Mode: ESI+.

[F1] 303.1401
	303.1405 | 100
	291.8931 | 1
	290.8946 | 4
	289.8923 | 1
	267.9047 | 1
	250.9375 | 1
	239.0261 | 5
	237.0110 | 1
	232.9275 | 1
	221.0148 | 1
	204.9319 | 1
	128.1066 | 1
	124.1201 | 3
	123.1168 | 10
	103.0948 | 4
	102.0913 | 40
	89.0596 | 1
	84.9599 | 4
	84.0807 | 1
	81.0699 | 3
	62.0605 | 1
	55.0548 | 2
Small ions: 123.1168 C9H15+, 102.0913 C5H12NO+, 81.0699 C6H9+, 55.0548 C4H7+. It comes off at 54 s.

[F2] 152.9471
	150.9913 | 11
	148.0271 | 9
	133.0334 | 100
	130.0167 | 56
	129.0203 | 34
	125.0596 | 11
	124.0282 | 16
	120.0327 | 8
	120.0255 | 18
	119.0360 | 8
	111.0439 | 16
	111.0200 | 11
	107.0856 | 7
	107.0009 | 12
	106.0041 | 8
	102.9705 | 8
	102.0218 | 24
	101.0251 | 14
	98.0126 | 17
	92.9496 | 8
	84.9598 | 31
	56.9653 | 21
Not annotated. It comes off at 56 s.

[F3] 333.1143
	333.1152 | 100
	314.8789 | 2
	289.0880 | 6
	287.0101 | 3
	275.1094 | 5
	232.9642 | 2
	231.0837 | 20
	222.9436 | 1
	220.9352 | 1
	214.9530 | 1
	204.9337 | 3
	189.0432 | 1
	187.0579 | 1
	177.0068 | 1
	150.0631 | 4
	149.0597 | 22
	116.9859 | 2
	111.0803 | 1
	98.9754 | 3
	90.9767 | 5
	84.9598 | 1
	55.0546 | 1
Likely calcium adduct ion: CaC12H25N2O4S+. (p = 0.54). It comes off at 58 s.

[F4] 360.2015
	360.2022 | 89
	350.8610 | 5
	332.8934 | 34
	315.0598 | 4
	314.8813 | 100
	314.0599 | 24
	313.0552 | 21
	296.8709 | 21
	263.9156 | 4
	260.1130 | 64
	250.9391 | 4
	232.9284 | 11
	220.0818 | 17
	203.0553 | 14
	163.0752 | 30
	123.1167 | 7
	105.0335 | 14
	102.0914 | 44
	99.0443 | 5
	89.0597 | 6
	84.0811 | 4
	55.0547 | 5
Ion formula probably C17H30NO7+. This ion alone may not settle the call. It comes off at 54 s.

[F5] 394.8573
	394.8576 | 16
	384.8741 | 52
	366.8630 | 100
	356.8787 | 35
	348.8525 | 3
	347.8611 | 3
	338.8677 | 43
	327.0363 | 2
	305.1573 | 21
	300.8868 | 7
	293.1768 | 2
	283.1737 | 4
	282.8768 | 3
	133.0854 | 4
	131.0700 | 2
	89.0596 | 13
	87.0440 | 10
Likely inorganic or metal-containing ion. (p = 0.80). It comes off at 56 s.

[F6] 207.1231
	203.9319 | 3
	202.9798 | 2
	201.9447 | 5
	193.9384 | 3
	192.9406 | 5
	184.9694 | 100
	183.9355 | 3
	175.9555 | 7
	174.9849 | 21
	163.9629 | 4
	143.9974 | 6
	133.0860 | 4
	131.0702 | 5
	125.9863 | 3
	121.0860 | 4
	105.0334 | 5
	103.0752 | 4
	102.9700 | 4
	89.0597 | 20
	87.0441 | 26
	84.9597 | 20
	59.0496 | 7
Ion C9H19O5+, likely [M+H]+ of C9H18O5; structure open. Some main peaks are unassigned, so the spectrum may be mixed. It comes off at 54 s.

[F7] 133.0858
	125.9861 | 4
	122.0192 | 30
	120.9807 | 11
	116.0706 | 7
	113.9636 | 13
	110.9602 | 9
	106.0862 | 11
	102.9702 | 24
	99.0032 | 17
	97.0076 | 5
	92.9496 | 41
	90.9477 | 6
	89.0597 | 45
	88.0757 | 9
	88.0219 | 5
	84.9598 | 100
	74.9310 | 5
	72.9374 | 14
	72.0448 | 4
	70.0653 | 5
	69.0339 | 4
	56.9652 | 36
Ion formula probably C6H13O3+. A better scan would help confirm this. Some main peaks are unassigned, so the spectrum may be mixed. It comes off at 56 s.

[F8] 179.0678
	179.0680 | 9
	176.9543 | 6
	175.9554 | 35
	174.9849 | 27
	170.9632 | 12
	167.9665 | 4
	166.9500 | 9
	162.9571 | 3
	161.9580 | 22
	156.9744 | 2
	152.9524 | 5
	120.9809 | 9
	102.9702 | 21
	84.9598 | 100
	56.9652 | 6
Ion formula C8H12NaO3+; adduct and structure open. This ion alone may not settle the call. Some main peaks are unassigned, so the spectrum may be mixed. It comes off at 58 s.

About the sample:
MS platform: Q Exactive
Study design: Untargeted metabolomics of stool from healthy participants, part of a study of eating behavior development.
This injection: run type: blank; method: C18 RP-UHPLC, Q Exactive, positive mode
Study: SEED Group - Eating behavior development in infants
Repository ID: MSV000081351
